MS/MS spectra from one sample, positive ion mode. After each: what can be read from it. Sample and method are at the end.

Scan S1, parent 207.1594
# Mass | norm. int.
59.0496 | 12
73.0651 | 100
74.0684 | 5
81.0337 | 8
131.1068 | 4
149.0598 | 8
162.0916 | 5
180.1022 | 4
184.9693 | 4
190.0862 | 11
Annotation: C10H23O4+; most likely C10H22O4 as [M+H]+. No structure assigned. This spectrum alone may not be enough to confirm it. tR 1.8 min.
Candidates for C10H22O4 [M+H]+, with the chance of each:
  COCC(C)OCC(C)OCC(C)O: 0.32
  2-[2-(2-methoxypropoxy)propoxy]propan-1-ol, COC(C)COC(C)COC(C)CO: 0.03
  not listed: 0.65
Peaks:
  81.0337 C5H5O+
  73.0651 C4H9O+
  59.0496 C3H7O+

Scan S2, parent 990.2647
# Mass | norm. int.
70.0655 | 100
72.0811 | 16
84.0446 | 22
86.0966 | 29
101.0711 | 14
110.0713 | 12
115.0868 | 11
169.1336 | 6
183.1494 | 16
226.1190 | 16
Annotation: Fragments with one fitting formula: 169.1336 C9H17N2O+, 115.0868 C5H11N2O+, 110.0713 C5H8N3+, 101.0711 C4H9N2O+, 86.0966 C5H12N+, 84.0446 C4H6NO+, 72.0811 C4H10N+, 70.0655 C4H8N+. No confident formula. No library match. tR 4.2 min.

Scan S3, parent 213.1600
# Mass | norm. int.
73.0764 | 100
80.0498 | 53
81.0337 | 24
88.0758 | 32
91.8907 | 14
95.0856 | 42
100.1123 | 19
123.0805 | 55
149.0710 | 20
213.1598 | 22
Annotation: C11H21N2O2+; most likely C11H20N2O2 as [M+H]+. No structure assigned. tR 2.7 min.
Peaks:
  213.1598 C11H21N2O2+ precursor
  123.0805 C8H11O+
  100.1123 C6H14N+
  95.0856 C7H11+
  88.0758 C4H10NO+
  81.0337 C5H5O+
  80.0498 C5H6N+
  73.0764 C3H9N2+

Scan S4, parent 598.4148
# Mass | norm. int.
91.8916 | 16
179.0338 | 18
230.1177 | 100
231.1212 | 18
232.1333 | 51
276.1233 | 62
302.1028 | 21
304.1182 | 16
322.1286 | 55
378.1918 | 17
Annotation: No confident formula. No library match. tR 6.9 min.

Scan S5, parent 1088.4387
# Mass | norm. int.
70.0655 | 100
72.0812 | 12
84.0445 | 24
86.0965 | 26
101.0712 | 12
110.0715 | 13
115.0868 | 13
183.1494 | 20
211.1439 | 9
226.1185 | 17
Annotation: Fragments with one fitting formula: 115.0868 C5H11N2O+, 110.0715 C5H8N3+, 101.0712 C4H9N2O+, 86.0965 C5H12N+, 84.0445 C4H6NO+, 72.0812 C4H10N+, 70.0655 C4H8N+. No confident formula. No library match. tR 4.1 min.

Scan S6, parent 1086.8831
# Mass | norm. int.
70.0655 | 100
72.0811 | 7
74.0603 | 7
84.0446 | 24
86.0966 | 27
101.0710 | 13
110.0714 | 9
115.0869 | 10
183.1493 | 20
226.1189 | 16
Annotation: Fragments with one fitting formula: 115.0869 C5H11N2O+, 110.0714 C5H8N3+, 101.0710 C4H9N2O+, 86.0966 C5H12N+, 84.0446 C4H6NO+, 74.0603 C3H8NO+, 72.0811 C4H10N+, 70.0655 C4H8N+. No confident formula. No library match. tR 4.0 min.

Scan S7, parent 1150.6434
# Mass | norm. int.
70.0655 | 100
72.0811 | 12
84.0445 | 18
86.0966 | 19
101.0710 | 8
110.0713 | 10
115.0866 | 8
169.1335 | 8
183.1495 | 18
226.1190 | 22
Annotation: Fragments with one fitting formula: 169.1335 C9H17N2O+, 115.0866 C5H11N2O+, 110.0713 C5H8N3+, 101.0710 C4H9N2O+, 86.0966 C5H12N+, 84.0445 C4H6NO+, 72.0811 C4H10N+, 70.0655 C4H8N+. No confident formula. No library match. tR 3.9 min.

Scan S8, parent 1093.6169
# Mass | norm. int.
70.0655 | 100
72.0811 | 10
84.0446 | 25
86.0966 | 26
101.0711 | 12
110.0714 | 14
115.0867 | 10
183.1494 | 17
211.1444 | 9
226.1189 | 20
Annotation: Fragments with one fitting formula: 115.0867 C5H11N2O+, 110.0714 C5H8N3+, 101.0711 C4H9N2O+, 86.0966 C5H12N+, 84.0446 C4H6NO+, 72.0811 C4H10N+, 70.0655 C4H8N+. No confident formula. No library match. tR 3.7 min.

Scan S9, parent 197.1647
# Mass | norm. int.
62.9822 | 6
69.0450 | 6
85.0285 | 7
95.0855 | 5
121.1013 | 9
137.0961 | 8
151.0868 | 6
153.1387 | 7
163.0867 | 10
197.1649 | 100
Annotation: Best ion formula, uncertain: C11H21N2O+. This ion alone may not settle the call. tR 3.0 min.

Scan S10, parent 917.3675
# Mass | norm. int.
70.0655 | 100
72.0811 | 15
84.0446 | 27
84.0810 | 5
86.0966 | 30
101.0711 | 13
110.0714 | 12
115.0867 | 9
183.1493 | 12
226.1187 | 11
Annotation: Fragments with one fitting formula: 115.0867 C5H11N2O+, 110.0714 C5H8N3+, 101.0711 C4H9N2O+, 86.0966 C5H12N+, 84.0446 C4H6NO+, 72.0811 C4H10N+, 70.0655 C4H8N+. No confident formula. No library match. tR 3.8 min.

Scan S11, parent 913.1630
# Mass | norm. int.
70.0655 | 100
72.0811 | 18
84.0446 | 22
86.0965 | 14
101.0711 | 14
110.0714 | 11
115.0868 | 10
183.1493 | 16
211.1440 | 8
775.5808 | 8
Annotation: Fragments with one fitting formula: 115.0868 C5H11N2O+, 110.0714 C5H8N3+, 101.0711 C4H9N2O+, 86.0965 C5H12N+, 84.0446 C4H6NO+, 72.0811 C4H10N+, 70.0655 C4H8N+. No confident formula. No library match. tR 4.4 min.

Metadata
Source: Homo sapiens
Instrument: Q Exactive
Study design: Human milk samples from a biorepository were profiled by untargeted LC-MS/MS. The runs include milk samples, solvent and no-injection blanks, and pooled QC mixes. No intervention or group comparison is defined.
Material: human milk
Keywords: Human milk, Breastmilk
